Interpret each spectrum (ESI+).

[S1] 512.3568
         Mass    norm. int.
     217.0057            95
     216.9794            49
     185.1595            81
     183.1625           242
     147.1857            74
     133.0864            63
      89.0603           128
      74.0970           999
Fragments with one fitting formula: 133.0864 C6H13O3+, 89.0603 C4H9O2+, 74.0970 C4H12N+. No confident formula. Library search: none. tR 11.4 min.

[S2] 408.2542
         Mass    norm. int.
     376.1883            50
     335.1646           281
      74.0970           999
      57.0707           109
Formula candidates: C26H34NO3+, score 0.61. The first would be C26H33NO3 as [M+H]+. Under C26H34NO3+: fragment formulas: 335.1646 C22H23O3+, 74.0970 C4H12N+, 57.0707 C4H9+. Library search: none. tR 11.5 min.

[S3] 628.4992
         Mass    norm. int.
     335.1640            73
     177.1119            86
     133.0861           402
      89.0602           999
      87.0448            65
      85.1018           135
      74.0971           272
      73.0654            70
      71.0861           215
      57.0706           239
Tentative composition C32H70NO10+. tR 10.9 min.
Assigned peaks: 57.0706 C4H9+; 71.0861 C5H11+; 73.0654 C4H9O+; 85.1018 C6H13+; 87.0448 C4H7O2+; 89.0602 C4H9O2+; 133.0861 C6H13O3+; 177.1119 C8H17O4+

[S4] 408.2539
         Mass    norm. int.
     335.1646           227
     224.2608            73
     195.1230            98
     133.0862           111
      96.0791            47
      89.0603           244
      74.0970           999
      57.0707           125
Fragments with one fitting formula: 133.0862 C6H13O3+, 89.0603 C4H9O2+, 74.0970 C4H12N+. No confident formula. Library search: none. tR 10.9 min.

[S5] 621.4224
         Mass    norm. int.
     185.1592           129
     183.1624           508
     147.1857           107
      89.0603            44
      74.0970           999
Fragments with one fitting formula: 74.0970 C4H12N+. Formula candidates: C33H57N4O7+, score 0.18. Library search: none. tR 11.4 min.

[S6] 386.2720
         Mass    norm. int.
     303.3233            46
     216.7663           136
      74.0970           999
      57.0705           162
Formula candidates: C21H40NO3S+, score 0.52. The first would be C21H39NO3S as [M+H]+. Under C21H40NO3S+: peaks explained: 74.0970 C4H12N+, 57.0705 C4H9+. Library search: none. tR 10.8 min.

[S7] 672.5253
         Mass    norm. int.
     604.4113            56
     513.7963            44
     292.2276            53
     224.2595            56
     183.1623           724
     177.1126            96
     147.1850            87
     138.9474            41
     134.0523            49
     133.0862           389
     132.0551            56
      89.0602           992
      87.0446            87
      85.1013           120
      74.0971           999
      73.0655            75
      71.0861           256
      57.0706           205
Tentative composition C34H74NO11+. Class: Organooxygen compounds. tR 10.9 min.
Assigned peaks: 57.0706 C4H9+; 71.0861 C5H11+; 73.0655 C4H9O+; 85.1013 C6H13+; 87.0446 C4H7O2+; 89.0602 C4H9O2+; 133.0862 C6H13O3+; 177.1126 C8H17O4+; 292.2276 C18H30NO2+

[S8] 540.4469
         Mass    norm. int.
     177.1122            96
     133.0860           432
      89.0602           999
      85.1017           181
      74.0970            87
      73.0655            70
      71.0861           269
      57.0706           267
[M+NH4]+ of C28H58O8; a weak lead is CCCCCCCCCCCCCCOCCOCCOCCOCCOCCOCCOCCO or something close to it. Class: Organooxygen compounds. tR 10.9 min.
Assigned peaks: 57.0706 C4H9+; 71.0861 C5H11+; 73.0655 C4H9O+; 85.1017 C6H13+
Ranked candidates for C28H58O8 [M+NH4]+: CCCCCCCCCCCCCCOCCOCCOCCOCCOCCOCCOCCO, p=61%; none of these, p=39%

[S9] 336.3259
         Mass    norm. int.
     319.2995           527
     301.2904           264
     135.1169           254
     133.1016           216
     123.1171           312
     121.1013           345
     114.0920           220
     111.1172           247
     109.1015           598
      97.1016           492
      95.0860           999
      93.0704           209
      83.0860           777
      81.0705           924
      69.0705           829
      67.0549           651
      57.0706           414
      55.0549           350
A weak lead: FA 22:2 amide, C22H41NO, [M+H]+. tR 11.7 min.
Assigned peaks: 55.0549 C4H7+; 57.0706 C4H9+; 67.0549 C5H7+; 69.0705 C5H9+; 81.0705 C6H9+; 83.0860 C6H11+; 93.0704 C7H9+; 95.0860 C7H11+; 97.1016 C7H13+; 109.1015 C8H13+; 111.1172 C8H15+; 114.0920 C6H12NO+; 121.1013 C9H13+; 123.1171 C9H15+; 133.1016 C10H13+; 135.1169 C10H15+; 301.2904 C22H37+; 319.2995 C22H39O+

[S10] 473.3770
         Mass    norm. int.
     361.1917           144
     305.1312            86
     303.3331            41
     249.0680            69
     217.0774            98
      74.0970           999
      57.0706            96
Fragments with one fitting formula: 74.0970 C4H12N+. Formula candidates: C26H53N2O3S+, score 0.11. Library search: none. tR 11.4 min.

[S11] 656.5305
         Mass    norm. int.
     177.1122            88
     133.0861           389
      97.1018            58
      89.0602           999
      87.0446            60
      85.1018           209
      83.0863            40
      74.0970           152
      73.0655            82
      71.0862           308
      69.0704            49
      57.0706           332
Likely CCCCCCCCCCCCCCCCOCCOCCOCCOCCOCCOCCOCCOCCOCCO or a close isomer (C34H70O10, [M+NH4]+). tR 11.3 min.
Assigned peaks: 57.0706 C4H9+; 69.0704 C5H9+; 71.0862 C5H11+; 73.0655 C4H9O+; 83.0863 C6H11+; 85.1018 C6H13+; 87.0446 C4H7O2+; 97.1018 C7H13+
Ranked candidates for C34H70O10 [M+NH4]+: CCCCCCCCCCCCCCCCOCCOCCOCCOCCOCCOCCOCCOCCOCCO, p=71%; none of these, p=29%

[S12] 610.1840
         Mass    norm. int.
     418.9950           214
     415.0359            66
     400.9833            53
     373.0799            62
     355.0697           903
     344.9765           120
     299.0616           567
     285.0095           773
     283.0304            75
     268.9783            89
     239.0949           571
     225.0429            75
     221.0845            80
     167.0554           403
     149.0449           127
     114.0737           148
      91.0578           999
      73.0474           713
Reads as siloxane background ion. tR 11.4 min.

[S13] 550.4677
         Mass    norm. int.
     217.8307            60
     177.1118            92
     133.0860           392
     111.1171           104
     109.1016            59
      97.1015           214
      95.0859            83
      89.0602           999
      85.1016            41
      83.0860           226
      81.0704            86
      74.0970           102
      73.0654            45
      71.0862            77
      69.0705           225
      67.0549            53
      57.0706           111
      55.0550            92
[M+NH4]+ of C30H60O7; a weak lead is CCCCCCCCC=CCCCCCCCCOCCOCCOCCOCCOCCOCCO or something close to it. Class: Organooxygen compounds. tR 11.4 min.
Assigned peaks: 55.0550 C4H7+; 57.0706 C4H9+; 67.0549 C5H7+; 69.0705 C5H9+; 71.0862 C5H11+; 73.0654 C4H9O+; 81.0704 C6H9+; 83.0860 C6H11+; 85.1016 C6H13+; 95.0859 C7H11+; 97.1015 C7H13+; 109.1016 C8H13+; 111.1171 C8H15+
Ranked candidates for C30H60O7 [M+NH4]+: CCCCCCCCC=CCCCCCCCCOCCOCCOCCOCCOCCOCCO, p=63%; none of these, p=37%

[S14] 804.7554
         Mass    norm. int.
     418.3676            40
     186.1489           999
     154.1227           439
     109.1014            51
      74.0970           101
Fragments with one fitting formula: 154.1227 C9H16NO+, 109.1014 C8H13+, 74.0970 C4H12N+. No confident formula. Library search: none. tR 11.7 min.

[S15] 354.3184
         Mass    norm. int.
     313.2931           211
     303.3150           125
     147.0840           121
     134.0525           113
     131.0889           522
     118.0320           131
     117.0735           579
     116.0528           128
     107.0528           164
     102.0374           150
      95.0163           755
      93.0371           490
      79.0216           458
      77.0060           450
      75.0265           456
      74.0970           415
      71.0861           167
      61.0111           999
Fragments with one fitting formula: 74.0970 C4H12N+, 71.0861 C5H11+. No confident formula. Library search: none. tR 11.5 min.

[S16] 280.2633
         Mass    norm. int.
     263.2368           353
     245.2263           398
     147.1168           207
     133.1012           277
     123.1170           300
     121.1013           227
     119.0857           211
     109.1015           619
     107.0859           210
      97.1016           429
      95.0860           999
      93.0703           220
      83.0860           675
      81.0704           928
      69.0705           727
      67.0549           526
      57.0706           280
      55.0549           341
A weak lead: FA 18:2 amide, C18H33NO, [M+H]+. tR 10.9 min.
Assigned peaks: 55.0549 C4H7+; 57.0706 C4H9+; 67.0549 C5H7+; 69.0705 C5H9+; 81.0704 C6H9+; 83.0860 C6H11+; 93.0703 C7H9+; 95.0860 C7H11+; 97.1016 C7H13+; 107.0859 C8H11+; 109.1015 C8H13+; 119.0857 C9H11+; 121.1013 C9H13+; 123.1170 C9H15+; 133.1012 C10H13+; 147.1168 C11H15+; 245.2263 C18H29+; 263.2368 C18H31O+

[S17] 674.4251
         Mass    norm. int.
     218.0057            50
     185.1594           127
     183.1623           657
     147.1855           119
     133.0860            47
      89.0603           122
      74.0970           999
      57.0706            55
Fragments with one fitting formula: 89.0603 C4H9O2+, 74.0970 C4H12N+, 57.0706 C4H9+. Formula candidates: C38H60NO9+, score 0.20. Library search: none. tR 10.9 min.

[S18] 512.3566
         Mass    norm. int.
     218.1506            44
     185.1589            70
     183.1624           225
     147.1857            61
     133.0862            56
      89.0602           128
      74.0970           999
Fragments with one fitting formula: 133.0862 C6H13O3+, 89.0602 C4H9O2+, 74.0970 C4H12N+. Formula candidates: C28H50NO7+, score 0.10. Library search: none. tR 10.8 min.

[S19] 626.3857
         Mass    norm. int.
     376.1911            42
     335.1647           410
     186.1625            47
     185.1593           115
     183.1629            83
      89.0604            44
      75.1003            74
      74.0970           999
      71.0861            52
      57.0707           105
Fragments with one fitting formula: 74.0970 C4H12N+, 71.0861 C5H11+. No confident formula. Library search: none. tR 11.2 min.

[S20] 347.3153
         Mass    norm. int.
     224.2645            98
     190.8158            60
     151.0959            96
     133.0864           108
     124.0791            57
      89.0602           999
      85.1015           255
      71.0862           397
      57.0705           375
Likely 2-[2-(2-tetradecoxyethoxy)ethoxy]ethanol, CCCCCCCCCCCCCCOCCOCCOCCO or a close isomer (C20H42O4, [M+H]+). tR 11.0 min.
Assigned peaks: 57.0705 C4H9+; 71.0862 C5H11+; 85.1015 C6H13+
Ranked candidates for C20H42O4 [M+H]+: 2-[2-(2-tetradecoxyethoxy)ethoxy]ethanol, CCCCCCCCCCCCCCOCCOCCOCCO, p=70%; none of these, p=30%

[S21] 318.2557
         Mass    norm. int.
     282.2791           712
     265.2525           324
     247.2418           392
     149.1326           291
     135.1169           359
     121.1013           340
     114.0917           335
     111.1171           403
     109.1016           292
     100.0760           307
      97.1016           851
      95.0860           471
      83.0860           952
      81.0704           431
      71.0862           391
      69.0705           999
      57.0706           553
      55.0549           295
Neutral losses: HCl to 282.2791. Fragments with one fitting formula: 149.1326 C11H17+, 135.1169 C10H15+, 121.1013 C9H13+, 114.0917 C6H12NO+, 111.1171 C8H15+, 109.1016 C8H13+, 100.0760 C5H10NO+, 97.1016 C7H13+, 95.0860 C7H11+, 83.0860 C6H11+, 81.0704 C6H9+, 71.0862 C5H11+, 69.0705 C5H9+, 57.0706 C4H9+, 55.0549 C4H7+. No confident formula. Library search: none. tR 10.9 min.

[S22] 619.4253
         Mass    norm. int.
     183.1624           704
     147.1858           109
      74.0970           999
Fragments with one fitting formula: 74.0970 C4H12N+. Formula candidates: C42H55N2O2+, score 0.36. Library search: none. tR 11.0 min.

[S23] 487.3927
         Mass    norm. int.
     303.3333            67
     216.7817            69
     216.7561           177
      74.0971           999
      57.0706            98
Fragments with one fitting formula: 74.0971 C4H12N+. Formula candidates: C27H55N2O3S+, score 0.11. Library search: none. tR 11.2 min.

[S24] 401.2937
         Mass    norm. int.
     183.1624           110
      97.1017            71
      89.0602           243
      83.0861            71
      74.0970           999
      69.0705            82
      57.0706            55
Fragments with one fitting formula: 97.1017 C7H13+, 89.0602 C4H9O2+, 83.0861 C6H11+, 74.0970 C4H12N+, 69.0705 C5H9+, 57.0706 C4H9+. No confident formula. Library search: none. tR 11.4 min.

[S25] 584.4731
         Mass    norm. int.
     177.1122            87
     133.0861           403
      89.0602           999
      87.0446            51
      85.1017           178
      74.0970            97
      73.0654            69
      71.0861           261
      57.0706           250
[M+NH4]+ of C30H62O9; a weak lead is CCCCCCCCCCCCCCOCCOCCOCCOCCOCCOCCOCCOCCO or something close to it. Class: Organooxygen compounds. tR 10.9 min.
Assigned peaks: 57.0706 C4H9+; 71.0861 C5H11+; 73.0654 C4H9O+; 85.1017 C6H13+; 87.0446 C4H7O2+; 89.0602 C4H9O2+; 133.0861 C6H13O3+; 177.1122 C8H17O4+
Ranked candidates for C30H62O9 [M+NH4]+: CCCCCCCCCCCCCCOCCOCCOCCOCCOCCOCCOCCOCCO, p=61%; none of these, p=39%

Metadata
Source given for the study: environmental samples
Acquired on: Q Exactive HF
Preparation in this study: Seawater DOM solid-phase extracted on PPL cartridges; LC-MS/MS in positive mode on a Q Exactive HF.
Sample metadata: method: LC-MS/MS positive mode, Q Exactive HF; extract: PPL solid-phase extraction; material: seawater dissolved organic matter; setting: ocean cast 12
Title: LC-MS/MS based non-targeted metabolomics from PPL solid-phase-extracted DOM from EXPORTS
